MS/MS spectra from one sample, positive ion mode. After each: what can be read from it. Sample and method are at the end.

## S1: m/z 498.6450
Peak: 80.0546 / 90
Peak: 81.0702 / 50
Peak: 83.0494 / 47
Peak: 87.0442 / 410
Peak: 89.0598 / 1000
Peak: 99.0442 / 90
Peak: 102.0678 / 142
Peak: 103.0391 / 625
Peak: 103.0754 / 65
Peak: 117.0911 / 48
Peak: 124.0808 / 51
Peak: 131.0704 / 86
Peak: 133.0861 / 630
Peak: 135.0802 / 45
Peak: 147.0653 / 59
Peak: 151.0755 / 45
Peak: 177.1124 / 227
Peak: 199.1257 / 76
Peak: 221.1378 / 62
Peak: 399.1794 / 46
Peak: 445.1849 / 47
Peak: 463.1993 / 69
By mass alone: 147.0653 C6H11O4+, 133.0861 C6H13O3+, 131.0704 C6H11O3+, 103.0754 C5H11O2+, 103.0391 C4H7O3+, 99.0442 C5H7O2+, 89.0598 C4H9O2+, 87.0442 C4H7O2+, 81.0702 C6H9+. Possible markers: 133.0861 (polyethylene glycol unit), 89.0598 (polyethylene glycol unit). RT 6.4 min.

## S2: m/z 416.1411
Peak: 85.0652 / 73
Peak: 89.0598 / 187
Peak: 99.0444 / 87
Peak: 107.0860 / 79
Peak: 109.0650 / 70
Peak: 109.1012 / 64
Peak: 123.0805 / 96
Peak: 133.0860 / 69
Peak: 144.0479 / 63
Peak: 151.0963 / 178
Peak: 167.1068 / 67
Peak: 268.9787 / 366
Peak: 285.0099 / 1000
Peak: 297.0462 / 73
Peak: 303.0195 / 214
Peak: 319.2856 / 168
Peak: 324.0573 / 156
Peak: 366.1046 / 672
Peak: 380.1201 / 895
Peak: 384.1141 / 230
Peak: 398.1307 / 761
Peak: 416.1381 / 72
Mass differences fit H2O to 398.1307, CH4O to 384.1141, 2 H2O to 380.1201. By mass alone: 167.1068 C10H15O2+, 151.0963 C6H15O4+, 133.0860 C6H13O3+, 123.0805 C8H11O+, 109.1012 C8H13+, 109.0650 C7H9O+, 107.0860 C8H11+, 99.0444 C5H7O2+, 89.0598 C4H9O2+, 85.0652 C5H9O+. Possible markers: 89.0598 (polyethylene glycol unit). RT 7.8 min.

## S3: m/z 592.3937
Peak: 81.0701 / 11 [C6H9+]
Peak: 89.0597 / 25
Peak: 91.0575 / 44
Peak: 93.0698 / 11 [C7H9+]
Peak: 95.0491 / 13 [C6H7O+]
Peak: 95.0858 / 9
Peak: 107.0851 / 10
Peak: 109.1006 / 9
Peak: 111.0440 / 9
Peak: 123.0807 / 14 [C8H11O+]
Peak: 127.0761 / 9
Peak: 133.0861 / 19
Peak: 145.1015 / 8
Peak: 193.1321 / 14 [C9H18N2NaO+]
Peak: 249.1937 / 13 [C13H26N2NaO+]
Peak: 363.2256 / 209 [C18H32N2NaO4+]
Peak: 377.2436 / 12 [C21H33N2O4+]
Peak: 390.7209 / 9
Peak: 405.2724 / 266 [C21H38N2NaO4+]
Peak: 419.2887 / 123 [C22H40N2NaO4+]
Peak: 576.1216 / 25
Peak: 592.3944 / 1000 [C30H55N3NaO7+ precursor]
Ion formula probably C30H55N3NaO7+. This ion alone may not settle the call. RT 8.1 min.

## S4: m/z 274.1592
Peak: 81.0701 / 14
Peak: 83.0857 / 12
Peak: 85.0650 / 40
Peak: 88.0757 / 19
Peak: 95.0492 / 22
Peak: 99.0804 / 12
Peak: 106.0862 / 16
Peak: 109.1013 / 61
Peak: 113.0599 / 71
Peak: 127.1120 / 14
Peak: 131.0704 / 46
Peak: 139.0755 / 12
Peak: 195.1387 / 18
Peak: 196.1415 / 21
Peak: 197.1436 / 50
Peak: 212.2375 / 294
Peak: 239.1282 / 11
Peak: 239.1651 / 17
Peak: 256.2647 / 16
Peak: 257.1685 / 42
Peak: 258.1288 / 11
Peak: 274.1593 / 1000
By mass alone: 113.0599 C6H9O2+, 109.1013 C8H13+, 106.0862 C4H12NO2+, 95.0492 C6H7O+, 88.0757 C4H10NO+, 85.0650 C5H9O+. RT 8.6 min.

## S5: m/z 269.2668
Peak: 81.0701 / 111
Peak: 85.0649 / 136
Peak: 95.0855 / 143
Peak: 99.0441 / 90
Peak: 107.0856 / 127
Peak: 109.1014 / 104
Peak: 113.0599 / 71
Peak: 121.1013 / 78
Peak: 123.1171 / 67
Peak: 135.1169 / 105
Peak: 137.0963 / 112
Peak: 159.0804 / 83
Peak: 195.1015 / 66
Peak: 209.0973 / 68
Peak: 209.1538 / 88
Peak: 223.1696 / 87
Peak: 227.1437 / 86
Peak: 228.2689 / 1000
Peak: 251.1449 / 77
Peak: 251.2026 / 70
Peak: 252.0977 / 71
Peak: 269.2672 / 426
Ion formula probably C17H34NO+. The selected precursor is its M+1 isotope peak. RT 9.7 min.

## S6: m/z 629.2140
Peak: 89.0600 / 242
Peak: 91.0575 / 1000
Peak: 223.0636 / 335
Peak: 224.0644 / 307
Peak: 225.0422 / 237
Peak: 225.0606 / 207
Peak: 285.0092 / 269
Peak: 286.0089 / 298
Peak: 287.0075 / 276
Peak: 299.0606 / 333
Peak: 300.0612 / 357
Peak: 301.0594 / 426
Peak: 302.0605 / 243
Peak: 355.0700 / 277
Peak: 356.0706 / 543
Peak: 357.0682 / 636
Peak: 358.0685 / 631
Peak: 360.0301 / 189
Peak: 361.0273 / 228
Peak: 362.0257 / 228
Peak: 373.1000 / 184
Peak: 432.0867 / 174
By mass alone: 89.0600 C4H9O2+. Possible markers: 89.0600 (polyethylene glycol unit). RT 11.4 min.

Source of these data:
Source given for the study: environmental samples
Instrument: Q Exactive
Study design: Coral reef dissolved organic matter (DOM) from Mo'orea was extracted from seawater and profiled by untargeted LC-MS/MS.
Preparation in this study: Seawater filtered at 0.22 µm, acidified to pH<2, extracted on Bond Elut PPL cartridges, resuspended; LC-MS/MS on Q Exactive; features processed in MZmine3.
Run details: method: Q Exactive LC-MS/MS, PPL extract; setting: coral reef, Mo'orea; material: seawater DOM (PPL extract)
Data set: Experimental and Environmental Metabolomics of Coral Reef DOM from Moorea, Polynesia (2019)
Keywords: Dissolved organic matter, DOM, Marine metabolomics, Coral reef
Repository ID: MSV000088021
